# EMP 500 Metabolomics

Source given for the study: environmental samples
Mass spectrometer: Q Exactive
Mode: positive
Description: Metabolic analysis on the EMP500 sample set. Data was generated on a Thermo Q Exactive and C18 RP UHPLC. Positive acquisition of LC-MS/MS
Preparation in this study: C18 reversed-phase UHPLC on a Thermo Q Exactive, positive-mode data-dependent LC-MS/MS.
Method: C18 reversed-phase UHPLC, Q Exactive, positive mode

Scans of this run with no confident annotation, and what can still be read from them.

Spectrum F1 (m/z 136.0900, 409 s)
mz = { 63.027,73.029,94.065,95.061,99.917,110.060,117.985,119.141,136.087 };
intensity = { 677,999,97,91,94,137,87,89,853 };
No formula scored well. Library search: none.

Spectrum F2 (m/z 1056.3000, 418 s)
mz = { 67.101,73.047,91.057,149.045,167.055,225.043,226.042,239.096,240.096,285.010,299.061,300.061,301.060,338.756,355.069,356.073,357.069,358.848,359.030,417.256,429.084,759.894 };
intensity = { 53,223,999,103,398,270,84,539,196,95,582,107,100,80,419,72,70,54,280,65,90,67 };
Likely siloxane background ion.

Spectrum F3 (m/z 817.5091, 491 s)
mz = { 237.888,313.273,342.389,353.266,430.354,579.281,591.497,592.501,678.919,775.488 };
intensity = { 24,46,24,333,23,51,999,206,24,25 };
label = ["","C19H37O3+","","C19H38NaO4+","","","","","",""]
A weak lead: SQDG 32:0, C41H78O12S, [M+Na]+. A better scan would help confirm this.

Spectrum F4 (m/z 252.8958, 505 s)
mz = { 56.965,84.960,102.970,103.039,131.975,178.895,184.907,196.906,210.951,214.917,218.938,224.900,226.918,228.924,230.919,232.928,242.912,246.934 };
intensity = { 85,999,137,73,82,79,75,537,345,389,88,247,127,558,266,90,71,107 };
Likely inorganic or metal-containing ion.

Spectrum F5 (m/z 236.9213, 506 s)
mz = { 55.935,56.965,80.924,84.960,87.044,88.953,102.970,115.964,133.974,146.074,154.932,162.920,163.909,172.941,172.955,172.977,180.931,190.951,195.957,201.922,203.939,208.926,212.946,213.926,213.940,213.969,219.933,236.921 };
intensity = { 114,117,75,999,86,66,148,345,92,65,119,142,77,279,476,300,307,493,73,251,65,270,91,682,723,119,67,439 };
Likely inorganic or metal-containing ion.

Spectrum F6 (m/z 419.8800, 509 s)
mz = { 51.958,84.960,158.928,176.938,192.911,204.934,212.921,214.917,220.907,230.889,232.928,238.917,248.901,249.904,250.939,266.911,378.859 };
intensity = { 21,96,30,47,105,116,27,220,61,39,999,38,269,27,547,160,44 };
Likely inorganic or metal-containing ion.

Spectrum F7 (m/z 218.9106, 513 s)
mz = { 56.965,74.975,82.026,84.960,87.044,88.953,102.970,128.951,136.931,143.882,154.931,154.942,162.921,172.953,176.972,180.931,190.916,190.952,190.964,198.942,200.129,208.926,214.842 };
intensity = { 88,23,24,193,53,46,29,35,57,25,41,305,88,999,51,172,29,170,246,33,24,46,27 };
Likely inorganic or metal-containing ion.

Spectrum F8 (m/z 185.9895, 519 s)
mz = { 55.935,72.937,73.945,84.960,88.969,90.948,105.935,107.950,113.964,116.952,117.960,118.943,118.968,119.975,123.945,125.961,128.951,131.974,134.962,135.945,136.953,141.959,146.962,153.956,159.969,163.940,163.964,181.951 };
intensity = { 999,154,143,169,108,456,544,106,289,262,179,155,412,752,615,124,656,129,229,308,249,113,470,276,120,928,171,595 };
Likely inorganic or metal-containing ion.
